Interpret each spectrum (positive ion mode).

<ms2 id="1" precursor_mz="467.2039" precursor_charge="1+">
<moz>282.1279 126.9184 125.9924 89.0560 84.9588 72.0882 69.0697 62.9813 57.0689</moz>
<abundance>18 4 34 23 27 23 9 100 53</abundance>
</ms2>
Best ion formula, uncertain: C25H32NaO7+. This scan alone may not settle the call. Much of the strong signal is not assigned to this ion. Retention 460 s.

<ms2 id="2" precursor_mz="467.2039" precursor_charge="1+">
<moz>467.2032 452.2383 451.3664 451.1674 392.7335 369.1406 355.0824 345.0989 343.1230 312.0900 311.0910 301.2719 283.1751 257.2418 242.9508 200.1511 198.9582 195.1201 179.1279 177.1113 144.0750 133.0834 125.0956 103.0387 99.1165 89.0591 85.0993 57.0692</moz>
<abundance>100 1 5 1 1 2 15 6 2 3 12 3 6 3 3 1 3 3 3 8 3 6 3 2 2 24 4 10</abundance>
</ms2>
Best ion formula, uncertain: C25H32NaO7+. This scan alone may not settle the call. Retention 461 s.

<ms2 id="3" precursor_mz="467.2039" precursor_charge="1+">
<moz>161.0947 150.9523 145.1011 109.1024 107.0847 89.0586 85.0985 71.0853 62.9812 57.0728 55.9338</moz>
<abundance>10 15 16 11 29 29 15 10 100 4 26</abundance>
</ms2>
Best ion formula, uncertain: C25H32NaO7+. This scan alone may not settle the call. Much of the strong signal is not assigned to this ion. Retention 461 s.

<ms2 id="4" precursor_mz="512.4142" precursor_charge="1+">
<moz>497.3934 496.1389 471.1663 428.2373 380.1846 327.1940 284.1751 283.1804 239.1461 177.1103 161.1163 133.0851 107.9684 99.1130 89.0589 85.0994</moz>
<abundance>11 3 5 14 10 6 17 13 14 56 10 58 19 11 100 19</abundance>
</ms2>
Likely formula C26H54O8 ([M+NH4]+, ion C26H58NO8+). This scan alone may not settle the call. Retention 462 s.
Chance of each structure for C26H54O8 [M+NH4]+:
- Dodecylheptaglycol, CCCCCCCCCCCCOCCOCCOCCOCCOCCOCCOCCO, p=0.48
- none of these, p=0.52
Peak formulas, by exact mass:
- 161.1163: C8H17O3+
- 133.0851: C6H13O3+
- 89.0589: C4H9O2+

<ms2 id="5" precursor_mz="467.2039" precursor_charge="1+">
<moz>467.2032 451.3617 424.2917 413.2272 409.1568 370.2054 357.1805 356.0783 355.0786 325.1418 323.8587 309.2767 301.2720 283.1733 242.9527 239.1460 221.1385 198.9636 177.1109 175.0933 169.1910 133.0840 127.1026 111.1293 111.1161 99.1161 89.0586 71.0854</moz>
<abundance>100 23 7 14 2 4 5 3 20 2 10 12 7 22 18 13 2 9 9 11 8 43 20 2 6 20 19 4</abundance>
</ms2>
Best ion formula, uncertain: C25H32NaO7+. This scan alone may not settle the call. Retention 462 s.

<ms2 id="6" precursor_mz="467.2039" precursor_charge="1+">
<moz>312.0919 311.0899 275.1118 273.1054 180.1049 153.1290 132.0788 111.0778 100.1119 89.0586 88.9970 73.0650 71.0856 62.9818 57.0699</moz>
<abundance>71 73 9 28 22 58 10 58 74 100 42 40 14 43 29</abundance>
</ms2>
Best ion formula, uncertain: C25H32NaO7+. This scan alone may not settle the call. Much of the strong signal is not assigned to this ion. Retention 462 s.

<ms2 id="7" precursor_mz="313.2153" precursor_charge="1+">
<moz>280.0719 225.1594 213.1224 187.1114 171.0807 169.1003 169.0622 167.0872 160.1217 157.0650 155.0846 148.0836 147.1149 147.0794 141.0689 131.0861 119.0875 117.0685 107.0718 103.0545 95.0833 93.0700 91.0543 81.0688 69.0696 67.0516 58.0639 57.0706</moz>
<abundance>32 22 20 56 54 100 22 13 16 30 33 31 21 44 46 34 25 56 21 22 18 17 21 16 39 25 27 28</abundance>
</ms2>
Best ion formula, uncertain: C21H29O2+. Retention 463 s.
Peak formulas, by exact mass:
- 187.1114: C13H15O+ (C8H14O lost)
- 171.0807: C12H11O+ (C9H18O lost)
- 169.1003: C13H13+ (C8H16O2 lost)
- 157.0650: C11H9O+ (C10H20O lost)
- 155.0846: C12H11+ (C9H18O2 lost)
- 147.0794: C10H11O+ (C11H18O lost)
- 141.0689: C11H9+ (C10H20O2 lost)
- 131.0861: C10H11+ (C11H18O2 lost)
- 103.0545: C8H7+
- 93.0700: C7H9+
- 91.0543: C7H7+
- 81.0688: C6H9+
- 69.0696: C5H9+
- 57.0706: C4H9+

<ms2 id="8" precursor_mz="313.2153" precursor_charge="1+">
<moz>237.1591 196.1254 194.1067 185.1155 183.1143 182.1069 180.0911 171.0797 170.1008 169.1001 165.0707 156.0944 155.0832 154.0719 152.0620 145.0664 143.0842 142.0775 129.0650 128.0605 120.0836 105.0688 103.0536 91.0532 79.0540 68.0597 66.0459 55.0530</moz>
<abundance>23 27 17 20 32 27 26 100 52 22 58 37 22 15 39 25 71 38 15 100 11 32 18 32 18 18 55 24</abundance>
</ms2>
Best ion formula, uncertain: C21H29O2+. Retention 463 s.

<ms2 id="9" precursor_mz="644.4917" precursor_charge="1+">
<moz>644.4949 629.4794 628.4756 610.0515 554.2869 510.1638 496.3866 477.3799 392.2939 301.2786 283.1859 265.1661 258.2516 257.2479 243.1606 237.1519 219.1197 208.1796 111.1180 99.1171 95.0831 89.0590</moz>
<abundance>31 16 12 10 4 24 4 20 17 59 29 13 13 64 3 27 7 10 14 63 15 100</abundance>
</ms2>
Best ion formula, uncertain: C32H70NO11+. This scan alone may not settle the call. Retention 463 s.
Peak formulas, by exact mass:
- 644.4949: C32H70NO11+ (precursor)
- 496.3866: C25H54NO8+ (C7H16O3 lost)
- 265.1661: C15H23NO3+•
- 257.2479: C16H33O2+
- 237.1519: C17H19N+•
- 99.1171: C7H15+
- 89.0590: C4H9O2+

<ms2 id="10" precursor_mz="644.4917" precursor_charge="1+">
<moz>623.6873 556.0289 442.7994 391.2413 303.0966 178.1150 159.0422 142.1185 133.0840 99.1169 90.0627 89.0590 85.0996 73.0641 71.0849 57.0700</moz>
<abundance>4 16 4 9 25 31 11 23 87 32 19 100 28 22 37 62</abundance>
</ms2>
Tentatively CCCCCCCCCCCCOCCOCCOCCOCCOCCOCCOCCOCCOCCOCCO or a related isomer (C32H66O11, [M+NH4]+). This scan alone may not settle the call. Retention 463 s.
Chance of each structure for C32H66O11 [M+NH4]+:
- CCCCCCCCCCCCOCCOCCOCCOCCOCCOCCOCCOCCOCCOCCO, p=0.62
- CCCCCCOCCOCCOCCOCCOCCOCCOCCOCCOCCOCCOCCCCCC, p=0.03
- none of these, p=0.35
Peak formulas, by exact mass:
- 99.1169: C7H15+
- 89.0590: C4H9O2+
- 73.0641: C4H9O+
- 71.0849: C5H11+
- 57.0700: C4H9+

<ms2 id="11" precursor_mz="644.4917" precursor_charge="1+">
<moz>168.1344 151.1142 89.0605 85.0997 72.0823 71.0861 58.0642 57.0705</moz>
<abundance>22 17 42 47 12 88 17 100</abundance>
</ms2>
Tentatively CCCCCCCCCCCCOCCOCCOCCOCCOCCOCCOCCOCCOCCOCCO or a related isomer (C32H66O11, [M+NH4]+). This scan alone may not settle the call. Retention 463 s.
Chance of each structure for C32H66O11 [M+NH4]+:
- CCCCCCCCCCCCOCCOCCOCCOCCOCCOCCOCCOCCOCCOCCO, p=0.59
- CCCCCCOCCOCCOCCOCCOCCOCCOCCOCCOCCOCCOCCCCCC, p=0.03
- none of these, p=0.38
Peak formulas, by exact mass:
- 89.0605: C4H9O2+
- 71.0861: C5H11+
- 57.0705: C4H9+

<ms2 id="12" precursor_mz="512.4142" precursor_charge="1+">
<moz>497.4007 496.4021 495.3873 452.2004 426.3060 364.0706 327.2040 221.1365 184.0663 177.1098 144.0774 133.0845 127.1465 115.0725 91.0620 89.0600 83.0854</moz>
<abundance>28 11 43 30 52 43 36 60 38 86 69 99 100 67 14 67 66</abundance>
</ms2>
Best ion formula, uncertain: C26H58NO8+. Retention 464 s.

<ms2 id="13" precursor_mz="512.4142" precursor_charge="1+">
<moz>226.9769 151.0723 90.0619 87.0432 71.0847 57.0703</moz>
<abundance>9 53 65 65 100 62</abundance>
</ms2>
Best ion formula, uncertain: C26H58NO8+. Retention 464 s.
Chance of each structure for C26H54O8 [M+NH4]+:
- Dodecylheptaglycol, CCCCCCCCCCCCOCCOCCOCCOCCOCCOCCOCCO, p=0.45
- none of these, p=0.55
Peak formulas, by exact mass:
- 87.0432: C4H7O2+
- 71.0847: C5H11+
- 57.0703: C4H9+

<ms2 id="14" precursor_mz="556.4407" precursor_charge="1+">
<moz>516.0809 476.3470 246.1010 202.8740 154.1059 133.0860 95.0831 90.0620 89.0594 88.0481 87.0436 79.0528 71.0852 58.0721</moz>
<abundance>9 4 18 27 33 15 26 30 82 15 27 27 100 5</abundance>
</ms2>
Likely Octaethylene glycol monododecyl ether, CCCCCCCCCCCCOCCOCCOCCOCCOCCOCCOCCOCCO or a close isomer (C28H58O9, [M+NH4]+). Class: Organooxygen compounds. Retention 464 s.
Chance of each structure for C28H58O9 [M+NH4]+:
- Octaethylene glycol monododecyl ether, CCCCCCCCCCCCOCCOCCOCCOCCOCCOCCOCCOCCO, p=0.74
- none of these, p=0.26
Peak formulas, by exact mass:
- 133.0860: C6H13O3+
- 89.0594: C4H9O2+
- 87.0436: C4H7O2+
- 71.0852: C5H11+

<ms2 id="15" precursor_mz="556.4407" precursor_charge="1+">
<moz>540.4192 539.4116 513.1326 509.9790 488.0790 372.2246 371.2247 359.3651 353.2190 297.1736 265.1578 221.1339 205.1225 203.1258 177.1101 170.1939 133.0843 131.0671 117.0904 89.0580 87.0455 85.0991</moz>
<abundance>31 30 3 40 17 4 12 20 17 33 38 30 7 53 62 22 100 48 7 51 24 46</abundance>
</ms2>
Composition C28H62NO9+; not identified further. Much of the strong signal is not assigned to this ion. Retention 466 s.

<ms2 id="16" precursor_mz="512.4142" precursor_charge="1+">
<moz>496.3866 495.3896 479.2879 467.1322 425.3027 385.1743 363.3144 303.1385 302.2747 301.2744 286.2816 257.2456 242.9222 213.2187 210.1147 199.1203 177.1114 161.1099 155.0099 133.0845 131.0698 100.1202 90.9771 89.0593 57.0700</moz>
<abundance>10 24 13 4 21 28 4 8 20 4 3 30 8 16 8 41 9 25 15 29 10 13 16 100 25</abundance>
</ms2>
Best ion formula, uncertain: C26H58NO8+. Retention 467 s.
Peak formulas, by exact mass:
- 496.3866: C25H54NO8+ (CH4 lost)
- 495.3896: C26H55O8+ (NH3 lost)
- 257.2456: C16H33O2+
- 177.1114: C8H17O4+
- 131.0698: C6H11O3+
- 89.0593: C4H9O2+
- 57.0700: C4H9+

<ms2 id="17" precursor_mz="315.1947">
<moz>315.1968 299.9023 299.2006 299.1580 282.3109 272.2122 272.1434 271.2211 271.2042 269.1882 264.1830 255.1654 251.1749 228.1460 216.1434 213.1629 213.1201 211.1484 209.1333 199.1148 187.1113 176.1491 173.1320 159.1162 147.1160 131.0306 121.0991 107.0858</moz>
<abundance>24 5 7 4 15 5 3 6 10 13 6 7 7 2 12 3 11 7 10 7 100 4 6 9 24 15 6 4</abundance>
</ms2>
Tentatively CC(C)c1ccc2c(c1)C(=O)CC1C(C)(C(=O)O)CCCC21C or a related isomer (C20H26O3, [M+H]+). Retention 468 s.
Chance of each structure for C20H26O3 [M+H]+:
- CC(C)c1ccc2c(c1)C(=O)CC1C(C)(C(=O)O)CCCC21C, p=0.43
- CC(C)c1ccc2c(c1)C(=O)CC1C(C)(OC=O)CCCC21C, p=0.13
- none of these, p=0.44
Peak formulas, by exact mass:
- 315.1968: C20H27O3+ (precursor)
- 271.2042: C19H27O+ (CO2 lost)
- 269.1882: C19H25O+ (CH2O2 lost)
- 211.1484: C16H19+ (C4H8O3 lost)
- 209.1333: C16H17+ (C4H10O3 lost)
- 187.1113: C13H15O+ (C7H12O2 lost)
- 173.1320: C13H17+ (C7H10O3 lost)
- 159.1162: C12H15+ (C8H12O3 lost)
- 147.1160: C11H15+ (C9H12O3 lost)

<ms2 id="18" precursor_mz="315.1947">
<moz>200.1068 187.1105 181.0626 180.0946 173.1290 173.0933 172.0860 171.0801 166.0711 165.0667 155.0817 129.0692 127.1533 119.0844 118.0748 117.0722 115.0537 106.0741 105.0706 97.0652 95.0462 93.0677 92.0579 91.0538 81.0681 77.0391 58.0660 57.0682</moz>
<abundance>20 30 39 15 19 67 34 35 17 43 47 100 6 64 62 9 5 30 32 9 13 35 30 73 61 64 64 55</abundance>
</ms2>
Composition C20H27O3+; not identified further. Much of the strong signal is not assigned to this ion. Retention 468 s.

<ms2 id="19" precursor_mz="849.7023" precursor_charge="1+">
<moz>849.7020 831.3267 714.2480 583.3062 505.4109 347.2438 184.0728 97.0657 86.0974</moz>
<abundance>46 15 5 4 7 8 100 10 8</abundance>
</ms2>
Best ion formula, uncertain: C47H98N2O8P+. Retention 468 s.
Peak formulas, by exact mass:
- 849.7020: C47H98N2O8P+ (precursor)
- 184.0728: C5H15NO4P+
- 97.0657: C6H9O+

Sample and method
Species: Tolypocladium inflatum
Instrument: 6545 Q-TOF LC/MS
Preparation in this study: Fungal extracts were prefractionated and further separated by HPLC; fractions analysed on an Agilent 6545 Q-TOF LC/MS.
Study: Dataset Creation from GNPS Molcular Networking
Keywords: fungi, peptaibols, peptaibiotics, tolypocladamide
